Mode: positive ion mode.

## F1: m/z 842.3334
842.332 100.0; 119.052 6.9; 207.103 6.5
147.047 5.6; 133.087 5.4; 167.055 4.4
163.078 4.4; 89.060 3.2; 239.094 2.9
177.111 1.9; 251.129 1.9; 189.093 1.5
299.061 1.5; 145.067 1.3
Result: Fragments with one fitting formula: 133.087 C6H13O3+, 89.060 C4H9O2+. Possible markers: 133.087 (polyethylene glycol unit), 89.060 (polyethylene glycol unit). RT 9.6 min.

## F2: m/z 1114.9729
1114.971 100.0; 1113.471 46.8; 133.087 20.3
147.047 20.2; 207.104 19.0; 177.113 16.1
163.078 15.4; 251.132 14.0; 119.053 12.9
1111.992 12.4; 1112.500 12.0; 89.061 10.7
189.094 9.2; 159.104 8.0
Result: Fragments with one fitting formula: 133.087 C6H13O3+, 89.061 C4H9O2+. Possible markers: 133.087 (polyethylene glycol unit), 89.061 (polyethylene glycol unit). RT 9.9 min.

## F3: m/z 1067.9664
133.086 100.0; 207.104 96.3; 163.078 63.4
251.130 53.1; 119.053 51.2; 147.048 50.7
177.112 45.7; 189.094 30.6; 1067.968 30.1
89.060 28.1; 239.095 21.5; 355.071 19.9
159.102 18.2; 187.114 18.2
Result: Fragments with one fitting formula: 159.102 C8H15O3+, 89.060 C4H9O2+. Possible markers: 89.060 (polyethylene glycol unit). RT 9.9 min.

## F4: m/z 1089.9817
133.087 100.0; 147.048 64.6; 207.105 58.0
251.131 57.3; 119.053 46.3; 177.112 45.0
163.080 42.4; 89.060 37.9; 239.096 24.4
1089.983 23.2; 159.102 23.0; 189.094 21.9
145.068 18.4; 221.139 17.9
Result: Fragments with one fitting formula: 159.102 C8H15O3+, 133.087 C6H13O3+, 89.060 C4H9O2+. Possible markers: 133.087 (polyethylene glycol unit), 89.060 (polyethylene glycol unit). RT 9.8 min.

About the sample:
Species: Homo sapiens
MS platform: maXis
Side: Right
Treatment: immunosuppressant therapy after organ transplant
Material: face skin swab
Method: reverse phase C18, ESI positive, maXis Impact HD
Clinical group: transplant recipients, chronic illness
Time: lab visit
Extract: methanol 100%
Dataset: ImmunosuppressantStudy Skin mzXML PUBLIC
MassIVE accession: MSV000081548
